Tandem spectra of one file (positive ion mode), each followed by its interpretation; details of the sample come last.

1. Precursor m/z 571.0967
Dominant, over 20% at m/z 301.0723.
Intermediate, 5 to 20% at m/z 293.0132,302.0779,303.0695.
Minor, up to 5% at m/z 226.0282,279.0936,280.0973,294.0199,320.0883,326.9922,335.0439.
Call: Formula candidates: C29H19N2O11+ 0.11. It comes off at 2.6 min.

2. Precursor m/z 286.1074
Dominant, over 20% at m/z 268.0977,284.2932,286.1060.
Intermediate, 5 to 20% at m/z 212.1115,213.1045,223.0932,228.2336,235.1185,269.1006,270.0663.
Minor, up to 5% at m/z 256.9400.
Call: [M+H]+ of C16H15NO4; best candidate, uncertain: Coumarin 343, O=C(O)c1cc2cc3c4c(c2oc1=O)CCCN4CCC3. Confidence 0.52. It comes off at 5.1 min.
Structure candidates for C16H15NO4 [M+H]+, most likely first: Coumarin 343, O=C(O)c1cc2cc3c4c(c2oc1=O)CCCN4CCC3 52%; other 48%
Annotated peaks: 286.1060 = precursor; 268.0977 = C16H14NO3+ (H2O lost)

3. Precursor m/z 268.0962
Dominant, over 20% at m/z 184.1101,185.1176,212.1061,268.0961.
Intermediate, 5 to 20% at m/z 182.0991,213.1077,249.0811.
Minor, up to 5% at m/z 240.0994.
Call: Ion formula C16H14NO3+; adduct and structure open. A better scan would help confirm this. It comes off at 5.1 min.

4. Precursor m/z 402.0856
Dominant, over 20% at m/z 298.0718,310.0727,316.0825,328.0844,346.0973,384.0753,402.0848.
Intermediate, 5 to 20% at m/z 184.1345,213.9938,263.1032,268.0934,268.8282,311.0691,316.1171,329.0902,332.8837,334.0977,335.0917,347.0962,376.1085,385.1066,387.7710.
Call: Losses from the precursor: H2O to 384.0753, C2H2O3 to 328.0844. It comes off at 5.2 min.

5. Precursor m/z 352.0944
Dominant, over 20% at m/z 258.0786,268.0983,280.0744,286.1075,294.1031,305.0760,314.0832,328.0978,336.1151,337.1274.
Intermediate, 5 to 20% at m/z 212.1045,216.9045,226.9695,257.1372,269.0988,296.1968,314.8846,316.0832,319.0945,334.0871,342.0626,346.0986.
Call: Ion formula probably C18H19KNO4+. A better scan would help confirm this. It comes off at 5.7 min.

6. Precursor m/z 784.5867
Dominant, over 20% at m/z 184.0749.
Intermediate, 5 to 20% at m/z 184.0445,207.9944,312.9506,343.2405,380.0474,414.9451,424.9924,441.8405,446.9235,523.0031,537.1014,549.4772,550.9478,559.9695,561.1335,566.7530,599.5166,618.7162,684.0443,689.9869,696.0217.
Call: Ion formula probably C44H83NO8P+. Confidence 0.57. It comes off at 6.0 min.
Annotated peaks: 184.0749 = C12H10NO+

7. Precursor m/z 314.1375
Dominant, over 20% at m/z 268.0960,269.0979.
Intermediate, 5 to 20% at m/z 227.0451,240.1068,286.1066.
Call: [M+H]+ of C18H19NO4; probably Coumarin 314, CCOC(=O)c1cc2cc3c4c(c2oc1=O)CCCN4CCC3 or a near isomer. Class: Coumarins and derivatives. Confidence 0.81. It comes off at 6.1 min.
Structure candidates for C18H19NO4 [M+H]+, most likely first: Coumarin 314, CCOC(=O)c1cc2cc3c4c(c2oc1=O)CCCN4CCC3 46%; other 54%
Annotated peaks: 286.1066 = C16H16NO4+ (C2H4 lost); 268.0960 = C16H14NO3+ (C2H6O lost)

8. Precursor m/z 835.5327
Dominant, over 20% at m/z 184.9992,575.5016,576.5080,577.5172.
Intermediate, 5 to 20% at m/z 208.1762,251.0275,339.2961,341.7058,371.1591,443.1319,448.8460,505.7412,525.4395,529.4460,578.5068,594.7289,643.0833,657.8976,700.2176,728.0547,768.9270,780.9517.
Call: C43H80O13P+; most likely C43H79O13P as [M+H]+. No structure assigned. Class: Glycerophospholipids. Confidence 0.81. It comes off at 6.3 min.
Annotated peaks: 578.5068 = C40H66O2+•; 577.5172 = C37H69O4+; 576.5080 = C37H68O4+•; 575.5016 = C37H67O4+; 529.4460 = C31H61O6+; 184.9992 = C7H6O4P+

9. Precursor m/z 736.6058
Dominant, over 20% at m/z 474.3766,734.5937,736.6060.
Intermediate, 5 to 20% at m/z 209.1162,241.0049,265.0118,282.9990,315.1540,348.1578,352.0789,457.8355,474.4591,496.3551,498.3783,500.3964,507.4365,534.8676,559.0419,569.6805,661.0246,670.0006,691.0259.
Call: Ion formula probably C44H82NO7+. It comes off at 6.3 min.

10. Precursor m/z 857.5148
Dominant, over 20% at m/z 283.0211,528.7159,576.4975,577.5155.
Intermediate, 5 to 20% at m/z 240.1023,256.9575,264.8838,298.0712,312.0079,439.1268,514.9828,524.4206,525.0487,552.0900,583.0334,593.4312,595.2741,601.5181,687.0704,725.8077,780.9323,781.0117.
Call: Ion formula probably C43H79NaO13P+. It comes off at 6.4 min.

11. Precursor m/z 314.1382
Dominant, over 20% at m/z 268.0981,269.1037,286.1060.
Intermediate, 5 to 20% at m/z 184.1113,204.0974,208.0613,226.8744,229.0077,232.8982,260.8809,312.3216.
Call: Ion formula C18H20NO4+; adduct and structure open. A better scan would help confirm this. It comes off at 6.5 min.

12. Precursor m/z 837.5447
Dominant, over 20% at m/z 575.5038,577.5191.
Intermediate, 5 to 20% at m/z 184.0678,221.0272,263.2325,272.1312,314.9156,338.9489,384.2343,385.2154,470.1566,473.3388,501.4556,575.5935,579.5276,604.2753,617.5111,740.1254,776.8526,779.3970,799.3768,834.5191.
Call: Ion formula probably C43H82O13P+. A better scan would help confirm this. Confidence 0.68. It comes off at 6.8 min.
Annotated peaks: 617.5111 = C39H69O5+; 577.5191 = C37H69O4+; 575.5038 = C37H67O4+; 473.3388 = C26H50O5P+; 470.1566 = C18H31O12P+•

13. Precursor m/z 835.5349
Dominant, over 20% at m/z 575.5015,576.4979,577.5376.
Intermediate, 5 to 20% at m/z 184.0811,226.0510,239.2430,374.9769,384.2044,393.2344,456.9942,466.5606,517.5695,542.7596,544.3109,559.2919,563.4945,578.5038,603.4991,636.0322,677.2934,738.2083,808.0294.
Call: A weak lead: PI 34:2, C43H79O13P, [M+H]+. A better scan would help confirm this. Confidence 0.69. It comes off at 6.8 min.
Annotated peaks: 603.4991 = C38H67O5+; 575.5015 = C37H67O4+; 517.5695 = C37H73+

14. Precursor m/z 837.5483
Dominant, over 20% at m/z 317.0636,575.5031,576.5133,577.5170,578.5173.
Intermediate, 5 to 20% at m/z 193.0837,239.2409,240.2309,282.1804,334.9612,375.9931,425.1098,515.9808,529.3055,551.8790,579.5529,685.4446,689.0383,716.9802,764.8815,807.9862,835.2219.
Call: C43H82O13P+; most likely C43H81O13P as [M+H]+. No structure assigned. It comes off at 6.9 min.

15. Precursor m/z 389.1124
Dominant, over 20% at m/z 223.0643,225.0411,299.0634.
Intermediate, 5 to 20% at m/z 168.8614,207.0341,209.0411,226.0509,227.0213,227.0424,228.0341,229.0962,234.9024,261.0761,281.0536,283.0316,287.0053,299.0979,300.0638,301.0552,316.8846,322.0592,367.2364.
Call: Ion formula probably C22H17N2O5+. It comes off at 7.1 min.

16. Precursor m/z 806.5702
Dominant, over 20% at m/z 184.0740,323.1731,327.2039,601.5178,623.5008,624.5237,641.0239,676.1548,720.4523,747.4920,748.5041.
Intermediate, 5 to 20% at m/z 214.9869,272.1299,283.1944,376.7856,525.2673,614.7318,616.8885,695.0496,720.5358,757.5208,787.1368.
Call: Likely the lipid PC 38:6 (C46H80NO8P, [M+H]+). It comes off at 7.4 min.

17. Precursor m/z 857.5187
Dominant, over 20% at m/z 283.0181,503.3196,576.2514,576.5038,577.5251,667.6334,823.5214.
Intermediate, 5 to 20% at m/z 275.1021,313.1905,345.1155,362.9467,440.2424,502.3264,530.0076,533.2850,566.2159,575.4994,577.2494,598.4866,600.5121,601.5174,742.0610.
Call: Ion formula probably C43H79NaO13P+. A better scan would help confirm this. It comes off at 7.4 min.

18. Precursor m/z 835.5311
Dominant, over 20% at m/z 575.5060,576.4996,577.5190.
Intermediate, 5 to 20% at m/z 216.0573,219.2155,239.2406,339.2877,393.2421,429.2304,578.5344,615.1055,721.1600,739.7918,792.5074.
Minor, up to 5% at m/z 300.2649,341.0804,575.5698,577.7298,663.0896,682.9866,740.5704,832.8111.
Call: C43H80O13P+; most likely C43H79O13P as [M+H]+. No structure assigned. Confidence 0.74. It comes off at 7.5 min.
Annotated peaks: 577.5190 = C37H69O4+; 393.2421 = C26H33O3+; 339.2877 = C21H39O3+

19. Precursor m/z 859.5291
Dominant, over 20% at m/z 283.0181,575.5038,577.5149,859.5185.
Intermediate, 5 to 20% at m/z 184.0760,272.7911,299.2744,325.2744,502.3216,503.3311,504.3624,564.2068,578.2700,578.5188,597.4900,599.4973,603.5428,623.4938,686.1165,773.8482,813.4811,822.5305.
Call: C43H81NaO13P+; most likely C43H81O13P as [M+Na]+. No structure assigned. Class: Glycerophospholipids. Confidence 0.74. It comes off at 7.5 min.
Annotated peaks: 577.5149 = C35H70NaO4+; 575.5038 = C37H67O4+; 325.2744 = C20H37O3+; 299.2744 = C22H35+; 283.0181 = C6H13NaO9P+

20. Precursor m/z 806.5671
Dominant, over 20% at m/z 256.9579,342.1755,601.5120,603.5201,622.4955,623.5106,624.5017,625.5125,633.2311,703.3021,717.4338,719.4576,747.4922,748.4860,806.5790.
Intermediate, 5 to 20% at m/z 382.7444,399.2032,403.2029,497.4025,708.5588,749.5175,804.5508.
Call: Ion formula probably C44H82NNaO8P+. It comes off at 7.5 min.

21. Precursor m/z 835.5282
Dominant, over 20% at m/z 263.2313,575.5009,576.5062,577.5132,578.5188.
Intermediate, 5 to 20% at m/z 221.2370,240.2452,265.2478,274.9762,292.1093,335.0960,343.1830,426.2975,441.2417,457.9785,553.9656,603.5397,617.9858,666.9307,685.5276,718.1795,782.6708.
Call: Ion formula probably C43H80O13P+. A better scan would help confirm this. It comes off at 7.5 min.

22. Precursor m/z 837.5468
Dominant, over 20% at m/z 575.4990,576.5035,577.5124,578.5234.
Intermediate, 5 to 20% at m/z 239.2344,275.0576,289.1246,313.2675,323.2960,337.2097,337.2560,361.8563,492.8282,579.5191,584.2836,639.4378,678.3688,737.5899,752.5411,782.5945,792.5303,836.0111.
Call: Ion formula probably C43H82O13P+. A better scan would help confirm this. It comes off at 7.6 min.

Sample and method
Mass spectrometer: maXis
Sample metadata: method: C18 reversed phase, ESI, maXis Q-TOF; run type: standard
Study: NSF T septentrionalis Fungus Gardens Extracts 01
